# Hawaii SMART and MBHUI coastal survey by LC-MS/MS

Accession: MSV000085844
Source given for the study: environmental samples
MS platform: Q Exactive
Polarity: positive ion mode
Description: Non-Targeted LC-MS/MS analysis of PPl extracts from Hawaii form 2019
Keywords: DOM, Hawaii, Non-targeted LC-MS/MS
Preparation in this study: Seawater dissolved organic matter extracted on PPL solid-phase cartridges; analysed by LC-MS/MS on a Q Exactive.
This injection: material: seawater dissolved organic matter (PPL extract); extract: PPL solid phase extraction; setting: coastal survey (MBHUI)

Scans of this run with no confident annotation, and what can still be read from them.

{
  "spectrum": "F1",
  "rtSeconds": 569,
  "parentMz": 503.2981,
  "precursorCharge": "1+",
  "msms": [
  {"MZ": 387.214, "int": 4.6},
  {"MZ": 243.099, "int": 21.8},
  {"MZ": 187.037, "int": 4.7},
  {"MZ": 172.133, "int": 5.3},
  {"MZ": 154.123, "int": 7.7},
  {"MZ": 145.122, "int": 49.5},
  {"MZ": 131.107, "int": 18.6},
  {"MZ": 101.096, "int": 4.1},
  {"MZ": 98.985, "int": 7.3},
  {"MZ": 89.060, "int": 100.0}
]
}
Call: C22H48O10P+; most likely C22H47O10P as [M+H]+. No structure assigned. A better scan would help confirm this.
Possible structures for C22H47O10P [M+H]+ (probability): CCCCOCCOCCOP(=O)(OCCOCCOCCC)OCCOCCOCCC (in silico) 0.16; something else 0.84
Peak assignments: m/z 89.060 C4H9O2+; m/z 98.985 H4O4P+; m/z 101.096 C6H13O+; m/z 131.107 C7H15O2+; m/z 145.122 C8H17O2+; m/z 187.037 C4H12O6P+; m/z 243.099 C8H20O6P+; m/z 387.214 C16H36O8P+

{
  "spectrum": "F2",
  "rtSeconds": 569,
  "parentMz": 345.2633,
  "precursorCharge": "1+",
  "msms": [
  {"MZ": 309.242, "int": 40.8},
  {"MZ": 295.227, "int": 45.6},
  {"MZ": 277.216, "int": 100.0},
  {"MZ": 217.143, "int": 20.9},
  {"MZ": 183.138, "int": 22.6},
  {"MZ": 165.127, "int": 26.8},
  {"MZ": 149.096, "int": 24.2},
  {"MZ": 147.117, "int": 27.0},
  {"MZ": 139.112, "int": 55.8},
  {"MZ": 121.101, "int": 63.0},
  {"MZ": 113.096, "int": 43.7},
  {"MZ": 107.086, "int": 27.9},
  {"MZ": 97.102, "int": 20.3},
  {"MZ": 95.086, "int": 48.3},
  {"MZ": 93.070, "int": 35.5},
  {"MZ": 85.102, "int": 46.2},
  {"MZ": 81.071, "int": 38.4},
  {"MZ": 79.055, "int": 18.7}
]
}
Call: A weak lead: FA 18:1;O3 methyl ester, C19H36O5, [M+H]+.
Peak assignments: m/z 79.055 C6H7+; m/z 81.071 C6H9+; m/z 85.102 C6H13+; m/z 93.070 C7H9+; m/z 95.086 C7H11+; m/z 97.102 C7H13+; m/z 107.086 C8H11+; m/z 113.096 C7H13O+; m/z 139.112 C9H15O+; m/z 147.117 C11H15+; m/z 149.096 C10H13O+; m/z 165.127 C11H17O+; m/z 183.138 C11H19O2+; m/z 277.216 C18H29O2+ (CH8O3 lost); m/z 295.227 C18H31O3+ (CH6O2 lost)

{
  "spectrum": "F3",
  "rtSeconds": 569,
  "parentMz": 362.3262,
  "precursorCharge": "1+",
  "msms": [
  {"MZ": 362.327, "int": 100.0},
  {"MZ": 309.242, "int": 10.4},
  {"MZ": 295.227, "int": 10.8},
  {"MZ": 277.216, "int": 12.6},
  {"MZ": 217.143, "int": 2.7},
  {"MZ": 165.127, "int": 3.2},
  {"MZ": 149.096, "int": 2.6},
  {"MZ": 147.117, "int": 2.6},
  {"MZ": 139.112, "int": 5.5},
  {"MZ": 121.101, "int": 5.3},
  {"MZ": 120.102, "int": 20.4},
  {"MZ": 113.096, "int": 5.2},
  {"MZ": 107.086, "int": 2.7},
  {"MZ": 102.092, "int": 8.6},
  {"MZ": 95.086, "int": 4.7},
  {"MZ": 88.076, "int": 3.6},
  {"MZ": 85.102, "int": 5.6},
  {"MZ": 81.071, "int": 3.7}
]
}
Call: C20H44NO4+; most likely C20H44NO4 as [M]+. No structure assigned.
Peak assignments: m/z 81.071 C6H9+; m/z 85.102 C6H13+; m/z 88.076 C4H10NO+; m/z 95.086 C7H11+; m/z 102.092 C5H12NO+; m/z 107.086 C8H11+; m/z 113.096 C7H13O+; m/z 120.102 C5H14NO2+; m/z 139.112 C9H15O+; m/z 147.117 C11H15+; m/z 149.096 C10H13O+; m/z 165.127 C11H17O+; m/z 362.327 C20H44NO4+ precursor

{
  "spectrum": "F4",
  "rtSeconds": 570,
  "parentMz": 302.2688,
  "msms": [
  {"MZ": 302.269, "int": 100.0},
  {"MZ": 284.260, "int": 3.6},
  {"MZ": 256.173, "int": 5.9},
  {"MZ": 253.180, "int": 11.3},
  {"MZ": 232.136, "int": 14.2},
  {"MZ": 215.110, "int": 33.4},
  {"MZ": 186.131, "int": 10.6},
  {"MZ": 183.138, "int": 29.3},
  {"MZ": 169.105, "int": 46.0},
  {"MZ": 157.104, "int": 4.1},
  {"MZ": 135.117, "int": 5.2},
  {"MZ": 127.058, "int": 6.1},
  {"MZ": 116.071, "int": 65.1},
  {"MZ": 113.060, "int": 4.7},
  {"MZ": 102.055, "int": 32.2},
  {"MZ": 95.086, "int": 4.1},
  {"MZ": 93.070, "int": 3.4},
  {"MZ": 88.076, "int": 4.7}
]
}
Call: Composition C17H36NO3+; not identified further. A better scan would help confirm this.

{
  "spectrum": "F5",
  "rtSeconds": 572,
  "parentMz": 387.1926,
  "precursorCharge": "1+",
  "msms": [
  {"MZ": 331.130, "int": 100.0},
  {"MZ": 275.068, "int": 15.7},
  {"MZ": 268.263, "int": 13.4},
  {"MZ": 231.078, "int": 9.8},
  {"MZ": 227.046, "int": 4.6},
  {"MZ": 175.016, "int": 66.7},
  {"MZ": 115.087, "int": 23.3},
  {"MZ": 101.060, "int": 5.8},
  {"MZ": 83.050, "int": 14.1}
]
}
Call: Ion formula probably C21H27N2O5+. A better scan would help confirm this.
Peak assignments: m/z 83.050 C5H7O+; m/z 101.060 C5H9O2+; m/z 115.087 C5H11N2O+; m/z 227.046 C12H7N2O3+; m/z 231.078 C12H11N2O3+; m/z 275.068 C13H11N2O5+; m/z 331.130 C17H19N2O5+ (C4H8 lost)

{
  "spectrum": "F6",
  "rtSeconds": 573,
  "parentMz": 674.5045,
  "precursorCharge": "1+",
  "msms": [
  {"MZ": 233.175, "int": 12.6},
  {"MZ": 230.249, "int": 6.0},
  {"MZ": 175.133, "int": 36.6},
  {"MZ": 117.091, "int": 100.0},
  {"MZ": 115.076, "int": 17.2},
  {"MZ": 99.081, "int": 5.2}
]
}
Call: [M+NH4]+ of C33H68O12, probably PPG (11), CC(O)COC(C)COC(C)COC(C)COC(C)COC(C)COC(C)COC(C)COC(C)COC(C)COC(C)CO. Class: Organooxygen compounds.
Possible structures for C33H68O12 [M+NH4]+ (probability): PPG (11), CC(O)COC(C)COC(C)COC(C)COC(C)COC(C)COC(C)COC(C)COC(C)COC(C)COC(C)CO 0.70; something else 0.30
Peak assignments: m/z 99.081 C6H11O+; m/z 115.076 C6H11O2+; m/z 117.091 C6H13O2+; m/z 175.133 C9H19O3+; m/z 230.249 C14H32NO+; m/z 233.175 C12H25O4+

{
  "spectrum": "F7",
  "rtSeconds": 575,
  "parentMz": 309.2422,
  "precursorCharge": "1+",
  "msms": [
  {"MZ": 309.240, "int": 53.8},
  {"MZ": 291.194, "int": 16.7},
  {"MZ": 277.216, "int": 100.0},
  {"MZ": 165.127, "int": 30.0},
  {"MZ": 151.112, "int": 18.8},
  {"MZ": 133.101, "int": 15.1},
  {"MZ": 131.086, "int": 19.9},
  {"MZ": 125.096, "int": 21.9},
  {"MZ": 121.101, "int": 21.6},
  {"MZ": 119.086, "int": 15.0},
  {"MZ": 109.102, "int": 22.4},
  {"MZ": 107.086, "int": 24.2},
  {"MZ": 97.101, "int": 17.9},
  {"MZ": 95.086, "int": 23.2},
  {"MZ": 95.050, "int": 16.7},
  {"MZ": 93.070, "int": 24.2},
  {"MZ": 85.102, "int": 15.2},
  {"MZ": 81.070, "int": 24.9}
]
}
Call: Precursor loses CH4O to 277.216. Small ions: 165.127 C11H17O+, 151.112 C10H15O+, 133.101 C10H13+, 125.096 C8H13O+, 119.086 C9H11+, 109.102 C8H13+, 107.086 C8H11+, 97.101 C7H13+, 95.086 C7H11+, 95.050 C6H7O+, 93.070 C7H9+, 85.102 C6H13+, 81.070 C6H9+.

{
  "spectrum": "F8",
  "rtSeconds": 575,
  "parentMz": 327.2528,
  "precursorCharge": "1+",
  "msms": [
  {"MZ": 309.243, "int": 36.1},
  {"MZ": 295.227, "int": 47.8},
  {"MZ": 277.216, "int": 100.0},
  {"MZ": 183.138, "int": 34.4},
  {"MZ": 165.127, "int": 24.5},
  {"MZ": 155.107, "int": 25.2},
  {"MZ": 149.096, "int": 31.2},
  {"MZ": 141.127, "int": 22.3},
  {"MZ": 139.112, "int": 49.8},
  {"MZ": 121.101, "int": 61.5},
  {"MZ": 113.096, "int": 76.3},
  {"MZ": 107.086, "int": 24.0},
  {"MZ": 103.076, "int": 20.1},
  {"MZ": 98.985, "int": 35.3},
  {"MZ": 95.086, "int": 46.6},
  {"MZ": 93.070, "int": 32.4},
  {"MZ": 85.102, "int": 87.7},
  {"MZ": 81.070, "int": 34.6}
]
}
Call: C19H35O4+; most likely C19H34O4 as [M+H]+. No structure assigned. Class: Fatty Acyls.
Peak assignments: m/z 81.070 C6H9+; m/z 85.102 C6H13+; m/z 93.070 C7H9+; m/z 95.086 C7H11+; m/z 103.076 C5H11O2+; m/z 107.086 C8H11+; m/z 113.096 C7H13O+; m/z 139.112 C9H15O+; m/z 141.127 C9H17O+; m/z 149.096 C10H13O+; m/z 155.107 C9H15O2+; m/z 165.127 C11H17O+; m/z 183.138 C11H19O2+; m/z 295.227 C18H31O3+ (CH4O lost); m/z 309.243 C19H33O3+ (H2O lost)

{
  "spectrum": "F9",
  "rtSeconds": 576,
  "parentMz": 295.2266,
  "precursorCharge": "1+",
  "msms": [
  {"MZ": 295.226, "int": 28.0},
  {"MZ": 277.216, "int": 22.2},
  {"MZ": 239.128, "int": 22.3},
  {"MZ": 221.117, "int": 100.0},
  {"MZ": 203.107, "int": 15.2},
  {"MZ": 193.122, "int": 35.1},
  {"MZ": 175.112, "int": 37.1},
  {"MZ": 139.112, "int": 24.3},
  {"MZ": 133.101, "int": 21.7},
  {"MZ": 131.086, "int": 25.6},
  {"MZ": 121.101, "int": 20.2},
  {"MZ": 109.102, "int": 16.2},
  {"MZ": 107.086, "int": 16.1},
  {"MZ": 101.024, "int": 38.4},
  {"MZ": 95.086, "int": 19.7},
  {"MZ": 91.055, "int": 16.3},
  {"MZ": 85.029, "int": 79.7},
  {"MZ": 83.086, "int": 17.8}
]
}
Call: Composition C18H31O3+; not identified further. A better scan would help confirm this.
Peak assignments: m/z 83.086 C6H11+; m/z 85.029 C4H5O2+; m/z 91.055 C7H7+; m/z 95.086 C7H11+; m/z 101.024 C4H5O3+; m/z 107.086 C8H11+; m/z 109.102 C8H13+; m/z 131.086 C10H11+; m/z 133.101 C10H13+; m/z 139.112 C9H15O+; m/z 193.122 C12H17O2+; m/z 277.216 C18H29O2+ (H2O lost); m/z 295.226 C18H31O3+ precursor

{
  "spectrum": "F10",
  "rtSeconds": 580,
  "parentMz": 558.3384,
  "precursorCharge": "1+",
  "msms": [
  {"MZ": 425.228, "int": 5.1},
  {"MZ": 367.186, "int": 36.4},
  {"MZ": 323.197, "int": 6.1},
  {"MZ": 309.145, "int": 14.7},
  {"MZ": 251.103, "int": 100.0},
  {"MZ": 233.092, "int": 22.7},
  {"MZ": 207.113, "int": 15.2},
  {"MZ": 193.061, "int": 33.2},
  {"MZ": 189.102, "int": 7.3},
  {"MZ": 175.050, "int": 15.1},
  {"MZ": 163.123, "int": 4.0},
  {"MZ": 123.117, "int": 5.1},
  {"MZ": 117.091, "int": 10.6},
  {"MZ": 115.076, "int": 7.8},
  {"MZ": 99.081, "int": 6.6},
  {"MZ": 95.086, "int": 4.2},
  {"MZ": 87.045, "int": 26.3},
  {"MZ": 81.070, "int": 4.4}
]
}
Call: Ion formula probably C27H48N3O9+.
Peak assignments: m/z 81.070 C6H9+; m/z 87.045 C4H7O2+; m/z 95.086 C7H11+; m/z 99.081 C6H11O+; m/z 115.076 C6H11O2+; m/z 117.091 C6H13O2+; m/z 123.117 C9H15+; m/z 163.123 C10H15N2+; m/z 175.050 C9H7N2O2+; m/z 189.102 C11H13N2O+; m/z 193.061 C9H9N2O3+; m/z 207.113 C11H15N2O2+; m/z 233.092 C12H13N2O3+; m/z 251.103 C12H15N2O4+; m/z 309.145 C15H21N2O5+; m/z 323.197 C17H27N2O4+

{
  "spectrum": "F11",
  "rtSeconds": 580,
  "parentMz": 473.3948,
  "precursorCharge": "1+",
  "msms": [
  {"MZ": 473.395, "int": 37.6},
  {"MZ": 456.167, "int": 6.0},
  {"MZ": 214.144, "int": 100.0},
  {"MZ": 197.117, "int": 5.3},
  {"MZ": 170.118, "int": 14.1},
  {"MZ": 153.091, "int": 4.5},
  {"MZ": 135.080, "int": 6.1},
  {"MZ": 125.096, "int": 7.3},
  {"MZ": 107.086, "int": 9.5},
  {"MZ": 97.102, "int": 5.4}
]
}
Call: Small ions: 170.118 C9H16NO2+, 135.080 C9H11O+, 125.096 C8H13O+, 107.086 C8H11+, 97.102 C7H13+.

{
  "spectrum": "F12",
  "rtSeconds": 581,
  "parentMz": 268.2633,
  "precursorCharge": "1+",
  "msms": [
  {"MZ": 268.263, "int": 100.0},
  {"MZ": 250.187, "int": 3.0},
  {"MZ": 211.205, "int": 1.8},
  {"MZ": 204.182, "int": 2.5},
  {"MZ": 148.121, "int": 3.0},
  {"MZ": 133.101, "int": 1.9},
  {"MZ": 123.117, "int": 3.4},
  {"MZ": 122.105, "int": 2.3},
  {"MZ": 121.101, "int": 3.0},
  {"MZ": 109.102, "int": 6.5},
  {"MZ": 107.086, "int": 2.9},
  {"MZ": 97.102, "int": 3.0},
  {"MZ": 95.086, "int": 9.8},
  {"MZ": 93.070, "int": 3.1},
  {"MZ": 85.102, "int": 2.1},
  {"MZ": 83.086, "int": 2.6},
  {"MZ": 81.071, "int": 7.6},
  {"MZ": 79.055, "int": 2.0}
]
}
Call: Ion formula probably C17H34NO+.
Peak assignments: m/z 79.055 C6H7+; m/z 81.071 C6H9+; m/z 83.086 C6H11+; m/z 85.102 C6H13+; m/z 93.070 C7H9+; m/z 95.086 C7H11+; m/z 97.102 C7H13+; m/z 107.086 C8H11+; m/z 109.102 C8H13+; m/z 123.117 C9H15+; m/z 133.101 C10H13+; m/z 211.205 C14H27O+ (C3H7N lost); m/z 268.263 C17H34NO+ precursor

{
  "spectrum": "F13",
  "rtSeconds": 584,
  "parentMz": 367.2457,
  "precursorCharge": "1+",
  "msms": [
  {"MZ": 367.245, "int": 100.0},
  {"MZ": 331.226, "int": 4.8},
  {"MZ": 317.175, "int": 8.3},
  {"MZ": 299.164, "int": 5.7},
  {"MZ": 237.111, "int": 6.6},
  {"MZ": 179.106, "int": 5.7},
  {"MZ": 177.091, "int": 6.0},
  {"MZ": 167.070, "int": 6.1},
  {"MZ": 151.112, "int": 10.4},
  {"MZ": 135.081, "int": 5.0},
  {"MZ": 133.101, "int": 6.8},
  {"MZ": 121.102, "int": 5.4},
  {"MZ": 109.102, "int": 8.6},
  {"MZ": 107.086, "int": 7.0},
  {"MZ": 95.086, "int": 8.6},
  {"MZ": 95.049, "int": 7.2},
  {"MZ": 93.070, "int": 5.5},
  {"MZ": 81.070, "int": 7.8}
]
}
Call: C19H36NaO5+; most likely C19H36O5 as [M+Na]+. No structure assigned. Another ion of the same compound would help confirm this.
Peak assignments: m/z 81.070 C6H9+; m/z 93.070 C7H9+; m/z 95.049 C6H7O+; m/z 95.086 C7H11+; m/z 107.086 C8H11+; m/z 109.102 C8H13+; m/z 133.101 C10H13+; m/z 135.081 C9H11O+; m/z 151.112 C10H15O+; m/z 167.070 C9H11O3+; m/z 177.091 C11H13O2+; m/z 179.106 C11H15O2+; m/z 237.111 C11H18NaO4+; m/z 367.245 C19H36NaO5+ precursor

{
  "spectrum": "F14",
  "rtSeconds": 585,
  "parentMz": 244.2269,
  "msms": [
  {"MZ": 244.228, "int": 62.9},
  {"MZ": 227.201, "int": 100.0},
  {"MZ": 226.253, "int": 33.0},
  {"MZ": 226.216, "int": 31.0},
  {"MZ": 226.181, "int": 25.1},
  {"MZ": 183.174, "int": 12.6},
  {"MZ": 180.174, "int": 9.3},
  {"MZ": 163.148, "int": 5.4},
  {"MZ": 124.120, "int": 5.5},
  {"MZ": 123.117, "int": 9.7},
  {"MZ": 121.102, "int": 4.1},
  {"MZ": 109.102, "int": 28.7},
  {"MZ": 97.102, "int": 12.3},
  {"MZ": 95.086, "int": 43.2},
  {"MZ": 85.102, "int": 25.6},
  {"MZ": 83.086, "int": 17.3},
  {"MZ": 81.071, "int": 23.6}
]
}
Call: [M+H]+ of C14H29NO2; probably N-lauroylethanolamine, CCCCCCCCCCCC(=O)NCCO or a near isomer. Class: Organonitrogen compounds.
Peak assignments: m/z 81.071 C6H9+; m/z 83.086 C6H11+; m/z 85.102 C6H13+; m/z 95.086 C7H11+; m/z 97.102 C7H13+; m/z 109.102 C8H13+; m/z 123.117 C9H15+; m/z 163.148 C12H19+ (C2H11NO2 lost); m/z 180.174 C12H22N+ (C2H8O2 lost); m/z 183.174 C12H23O+ (C2H7NO lost); m/z 226.216 C14H28NO+ (H2O lost); m/z 227.201 C14H27O2+ (NH3 lost); m/z 244.228 C14H30NO2+ precursor

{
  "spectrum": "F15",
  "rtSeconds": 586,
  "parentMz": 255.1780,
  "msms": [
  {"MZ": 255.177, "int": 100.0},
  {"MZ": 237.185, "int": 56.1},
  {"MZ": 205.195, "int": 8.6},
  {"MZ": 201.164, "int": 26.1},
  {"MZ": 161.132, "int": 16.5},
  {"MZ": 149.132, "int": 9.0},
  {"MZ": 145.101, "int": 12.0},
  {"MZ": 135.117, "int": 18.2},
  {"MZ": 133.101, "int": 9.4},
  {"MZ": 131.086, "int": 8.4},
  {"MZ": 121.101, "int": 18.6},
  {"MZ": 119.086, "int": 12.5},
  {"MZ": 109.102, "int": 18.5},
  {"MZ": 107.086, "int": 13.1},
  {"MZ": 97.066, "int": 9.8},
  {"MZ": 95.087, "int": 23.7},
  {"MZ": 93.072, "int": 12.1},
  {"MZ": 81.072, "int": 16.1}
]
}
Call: Small ions: 149.132 C11H17+, 135.117 C10H15+, 109.102 C8H13+, 107.086 C8H11+.

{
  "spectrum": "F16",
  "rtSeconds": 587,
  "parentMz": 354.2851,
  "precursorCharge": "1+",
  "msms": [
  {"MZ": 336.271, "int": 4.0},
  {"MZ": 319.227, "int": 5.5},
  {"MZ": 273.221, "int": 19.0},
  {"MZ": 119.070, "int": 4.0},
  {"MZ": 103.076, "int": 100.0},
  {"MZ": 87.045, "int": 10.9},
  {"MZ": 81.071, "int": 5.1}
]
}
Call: Small ions: 103.076 C5H11O2+, 87.045 C4H7O2+, 81.071 C6H9+.

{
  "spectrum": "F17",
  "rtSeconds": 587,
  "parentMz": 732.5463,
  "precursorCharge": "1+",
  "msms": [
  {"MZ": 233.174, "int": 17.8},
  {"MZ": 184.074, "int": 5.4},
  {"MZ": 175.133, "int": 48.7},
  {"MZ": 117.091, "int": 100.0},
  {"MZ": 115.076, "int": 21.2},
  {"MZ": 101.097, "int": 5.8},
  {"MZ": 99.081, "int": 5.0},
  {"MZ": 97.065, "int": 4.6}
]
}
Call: [M+NH4]+ of C36H74O13, probably PPG (12), CC(O)COC(C)COC(C)COC(C)COC(C)COC(C)COC(C)COC(C)COC(C)COC(C)COC(C)COC(C)CO. Class: Organooxygen compounds.
Possible structures for C36H74O13 [M+NH4]+ (probability): PPG (12), CC(O)COC(C)COC(C)COC(C)COC(C)COC(C)COC(C)COC(C)COC(C)COC(C)COC(C)COC(C)CO 0.89; something else 0.11
Peak assignments: m/z 97.065 C6H9O+; m/z 99.081 C6H11O+; m/z 101.097 C6H13O+; m/z 115.076 C6H11O2+; m/z 117.091 C6H13O2+; m/z 175.133 C9H19O3+

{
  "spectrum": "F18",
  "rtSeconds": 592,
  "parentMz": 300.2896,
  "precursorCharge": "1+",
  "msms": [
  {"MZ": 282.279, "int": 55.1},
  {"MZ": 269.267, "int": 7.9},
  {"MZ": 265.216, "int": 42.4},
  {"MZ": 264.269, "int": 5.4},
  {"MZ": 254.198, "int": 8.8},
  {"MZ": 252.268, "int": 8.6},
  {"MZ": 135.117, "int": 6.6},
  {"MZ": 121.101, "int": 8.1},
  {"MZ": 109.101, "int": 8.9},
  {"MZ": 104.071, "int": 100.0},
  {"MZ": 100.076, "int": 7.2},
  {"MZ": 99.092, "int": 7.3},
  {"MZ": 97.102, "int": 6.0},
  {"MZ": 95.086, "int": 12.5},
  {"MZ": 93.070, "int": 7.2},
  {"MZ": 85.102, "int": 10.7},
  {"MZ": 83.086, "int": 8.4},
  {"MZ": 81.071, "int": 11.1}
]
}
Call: Small ions: 104.071 C4H10NO2+, 100.076 C5H10NO+, 99.092 C5H11N2+, 97.102 C7H13+, 95.086 C7H11+, 93.070 C7H9+, 85.102 C6H13+, 83.086 C6H11+, 81.071 C6H9+.

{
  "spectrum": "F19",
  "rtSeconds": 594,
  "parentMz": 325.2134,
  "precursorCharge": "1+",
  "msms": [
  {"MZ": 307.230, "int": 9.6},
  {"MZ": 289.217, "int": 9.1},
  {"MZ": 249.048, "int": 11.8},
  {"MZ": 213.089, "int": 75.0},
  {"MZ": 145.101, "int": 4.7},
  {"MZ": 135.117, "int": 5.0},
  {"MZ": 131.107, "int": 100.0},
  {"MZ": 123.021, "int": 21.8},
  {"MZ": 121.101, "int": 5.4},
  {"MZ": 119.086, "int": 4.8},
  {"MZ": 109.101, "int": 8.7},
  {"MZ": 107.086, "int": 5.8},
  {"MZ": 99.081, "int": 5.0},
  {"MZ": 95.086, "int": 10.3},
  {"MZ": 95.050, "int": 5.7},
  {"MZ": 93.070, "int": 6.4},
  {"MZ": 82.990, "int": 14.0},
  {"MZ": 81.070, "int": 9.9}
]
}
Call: Ion formula probably C15H34O5P+.
Peak assignments: m/z 81.070 C6H9+; m/z 82.990 H4O3P+; m/z 93.070 C7H9+; m/z 95.050 C6H7O+; m/z 95.086 C7H11+; m/z 99.081 C6H11O+; m/z 107.086 C8H11+; m/z 109.101 C8H13+; m/z 119.086 C9H11+; m/z 123.021 C3H8O3P+; m/z 131.107 C7H15O2+; m/z 135.117 C10H15+; m/z 145.101 C11H13+; m/z 213.089 C7H18O5P+

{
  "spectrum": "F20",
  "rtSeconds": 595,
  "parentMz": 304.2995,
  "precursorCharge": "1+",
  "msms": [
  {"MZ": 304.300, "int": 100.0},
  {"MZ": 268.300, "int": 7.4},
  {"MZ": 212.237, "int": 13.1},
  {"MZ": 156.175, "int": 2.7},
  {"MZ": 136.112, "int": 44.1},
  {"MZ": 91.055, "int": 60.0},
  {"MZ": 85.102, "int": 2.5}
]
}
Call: C21H38N+; most likely C21H38N as [M]+. No structure assigned. Class: Benzene and substituted derivatives.
Possible structures for C21H38N [M]+ (probability): Benzododecinium, CCCCCCCCCCCC[N+](C)(C)Cc1ccccc1 0.30; benzyl-dodecan-2-yl-dimethylazanium, CCCCCCCCCCC(C)[N+](C)(C)Cc1ccccc1 0.05; something else 0.65
Peak assignments: m/z 85.102 C6H13+; m/z 91.055 C7H7+; m/z 136.112 C9H14N+; m/z 156.175 C10H22N+; m/z 212.237 C14H30N+ (C7H8 lost); m/z 304.300 C21H38N+ precursor

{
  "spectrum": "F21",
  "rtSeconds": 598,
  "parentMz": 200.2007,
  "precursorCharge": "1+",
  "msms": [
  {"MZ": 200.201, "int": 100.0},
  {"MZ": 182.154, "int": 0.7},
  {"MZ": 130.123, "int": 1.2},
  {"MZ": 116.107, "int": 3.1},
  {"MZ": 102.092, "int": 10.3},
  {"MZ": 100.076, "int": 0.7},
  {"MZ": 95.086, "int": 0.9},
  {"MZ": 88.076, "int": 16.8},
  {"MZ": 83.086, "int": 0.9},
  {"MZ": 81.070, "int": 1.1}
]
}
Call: [M+H]+ of C12H25NO; probably Dodecanamide, CCCCCCCCCCCC(N)=O or a near isomer. Class: Fatty Acyls.
Possible structures for C12H25NO [M+H]+ (probability): Dodecanamide, CCCCCCCCCCCC(N)=O 0.82; something else 0.18
Peak assignments: m/z 81.070 C6H9+; m/z 83.086 C6H11+; m/z 88.076 C4H10NO+; m/z 95.086 C7H11+; m/z 100.076 C5H10NO+; m/z 102.092 C5H12NO+ (C7H14 lost); m/z 116.107 C6H14NO+ (C6H12 lost); m/z 130.123 C7H16NO+ (C5H10 lost); m/z 200.201 C12H26NO+ precursor

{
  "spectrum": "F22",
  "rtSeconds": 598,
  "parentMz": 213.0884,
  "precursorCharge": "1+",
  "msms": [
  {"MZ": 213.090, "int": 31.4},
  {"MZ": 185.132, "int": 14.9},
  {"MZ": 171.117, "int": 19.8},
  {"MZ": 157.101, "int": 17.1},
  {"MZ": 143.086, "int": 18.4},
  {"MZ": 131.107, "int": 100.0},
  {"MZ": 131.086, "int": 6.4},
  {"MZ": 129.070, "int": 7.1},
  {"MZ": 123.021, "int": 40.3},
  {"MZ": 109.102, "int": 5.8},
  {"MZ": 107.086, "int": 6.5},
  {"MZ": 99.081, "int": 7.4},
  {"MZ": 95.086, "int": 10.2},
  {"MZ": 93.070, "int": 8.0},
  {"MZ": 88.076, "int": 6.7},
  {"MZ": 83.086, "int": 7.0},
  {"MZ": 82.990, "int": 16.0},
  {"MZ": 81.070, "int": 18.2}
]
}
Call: Small ions: 157.101 C12H13+, 143.086 C11H11+, 131.107 C7H15O2+, 131.086 C10H11+, 129.070 C10H9+, 109.102 C8H13+, 107.086 C8H11+, 99.081 C6H11O+, 95.086 C7H11+, 93.070 C7H9+, 88.076 C4H10NO+, 83.086 C6H11+, 81.070 C6H9+. Candidate ion formulas, none certain: C7H18O5P+ (53% of fragment height).

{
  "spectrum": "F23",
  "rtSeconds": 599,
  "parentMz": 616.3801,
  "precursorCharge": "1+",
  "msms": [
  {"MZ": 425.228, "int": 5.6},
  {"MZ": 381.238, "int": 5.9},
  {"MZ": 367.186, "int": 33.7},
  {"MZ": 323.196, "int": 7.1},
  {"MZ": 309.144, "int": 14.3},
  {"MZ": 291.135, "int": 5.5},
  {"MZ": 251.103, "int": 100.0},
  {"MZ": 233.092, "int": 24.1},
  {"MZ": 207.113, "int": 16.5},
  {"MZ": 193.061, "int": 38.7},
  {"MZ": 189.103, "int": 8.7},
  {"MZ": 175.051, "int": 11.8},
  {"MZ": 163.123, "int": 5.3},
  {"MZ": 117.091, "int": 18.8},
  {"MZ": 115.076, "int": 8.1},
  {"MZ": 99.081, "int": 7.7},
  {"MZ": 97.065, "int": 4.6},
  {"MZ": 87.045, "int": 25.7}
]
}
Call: Small ions: 163.123 C10H15N2+, 117.091 C6H13O2+, 115.076 C6H11O2+, 99.081 C6H11O+, 87.045 C4H7O2+.

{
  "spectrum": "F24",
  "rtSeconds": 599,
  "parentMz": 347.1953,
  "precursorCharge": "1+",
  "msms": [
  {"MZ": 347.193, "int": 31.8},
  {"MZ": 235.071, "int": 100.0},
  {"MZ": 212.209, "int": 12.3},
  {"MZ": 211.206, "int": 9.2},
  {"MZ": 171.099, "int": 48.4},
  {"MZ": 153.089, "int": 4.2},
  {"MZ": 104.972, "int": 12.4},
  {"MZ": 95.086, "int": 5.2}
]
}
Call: Ion formula probably C15H33NaO5P+.
Peak assignments: m/z 95.086 C7H11+; m/z 104.972 H3NaO3P+; m/z 153.089 C7H14NaO2+; m/z 211.206 C14H27O+; m/z 235.071 C7H17NaO5P+; m/z 347.193 C15H33NaO5P+ precursor

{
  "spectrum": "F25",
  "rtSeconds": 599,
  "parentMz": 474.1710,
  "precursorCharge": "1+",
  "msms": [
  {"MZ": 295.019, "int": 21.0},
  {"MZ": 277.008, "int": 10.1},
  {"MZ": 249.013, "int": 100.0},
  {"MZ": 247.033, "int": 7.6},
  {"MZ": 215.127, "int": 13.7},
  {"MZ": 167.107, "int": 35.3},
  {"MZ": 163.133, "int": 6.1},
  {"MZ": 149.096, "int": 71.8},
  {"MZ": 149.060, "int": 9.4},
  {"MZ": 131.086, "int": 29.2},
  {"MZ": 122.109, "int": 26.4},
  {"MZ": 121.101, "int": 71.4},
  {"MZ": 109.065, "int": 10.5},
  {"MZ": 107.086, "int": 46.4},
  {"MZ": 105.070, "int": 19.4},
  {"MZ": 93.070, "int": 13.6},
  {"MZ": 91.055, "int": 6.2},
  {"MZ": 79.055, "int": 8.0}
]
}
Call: Small ions: 163.133 C8H19O3+, 149.096 C10H13O+, 131.086 C10H11+, 109.065 C7H9O+, 107.086 C8H11+, 105.070 C8H9+, 93.070 C7H9+, 91.055 C7H7+, 79.055 C6H7+.
